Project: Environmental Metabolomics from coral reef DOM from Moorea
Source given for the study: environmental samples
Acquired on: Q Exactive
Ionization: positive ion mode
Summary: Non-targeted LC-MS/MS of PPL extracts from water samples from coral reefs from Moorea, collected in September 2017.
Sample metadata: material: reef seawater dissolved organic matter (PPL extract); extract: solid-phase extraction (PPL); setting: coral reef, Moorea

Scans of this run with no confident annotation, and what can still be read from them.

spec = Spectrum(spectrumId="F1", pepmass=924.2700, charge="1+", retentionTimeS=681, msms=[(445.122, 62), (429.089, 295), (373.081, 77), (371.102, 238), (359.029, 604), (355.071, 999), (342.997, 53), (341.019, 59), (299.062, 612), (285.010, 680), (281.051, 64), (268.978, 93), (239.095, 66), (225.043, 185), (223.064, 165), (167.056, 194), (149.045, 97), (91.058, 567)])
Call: Reads as siloxane background ion. (p = 0.95)

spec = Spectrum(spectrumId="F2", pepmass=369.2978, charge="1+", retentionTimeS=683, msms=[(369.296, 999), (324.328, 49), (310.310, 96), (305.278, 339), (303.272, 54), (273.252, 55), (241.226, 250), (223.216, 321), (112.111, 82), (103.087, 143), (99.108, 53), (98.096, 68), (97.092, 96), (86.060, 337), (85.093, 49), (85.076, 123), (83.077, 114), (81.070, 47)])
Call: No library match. Formula: undetermined. By mass alone: 103.087 C4H11N2O+, 98.096 C6H12N+, 86.060 C4H8NO+, 85.076 C4H9N2+, 81.070 C6H9+.

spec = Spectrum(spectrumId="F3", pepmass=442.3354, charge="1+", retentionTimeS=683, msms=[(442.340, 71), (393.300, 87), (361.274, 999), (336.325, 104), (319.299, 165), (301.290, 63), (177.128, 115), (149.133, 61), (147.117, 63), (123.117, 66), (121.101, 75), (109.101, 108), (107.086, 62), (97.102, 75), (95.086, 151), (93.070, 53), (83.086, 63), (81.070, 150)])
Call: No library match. Formula candidates: C25H48NO3S+ (75% of fragment height). Top candidate: [M+H]+ of C25H47NO3S. Assuming C25H48NO3S+: fragment formulas: 319.299 C22H39O+, 301.290 C22H37+, 177.128 C12H17O+, 149.133 C11H17+, 147.117 C11H15+, 123.117 C9H15+, 121.101 C9H13+, 109.101 C8H13+, 107.086 C8H11+, 97.102 C7H13+, 95.086 C7H11+, 93.070 C7H9+, 83.086 C6H11+, 81.070 C6H9+.
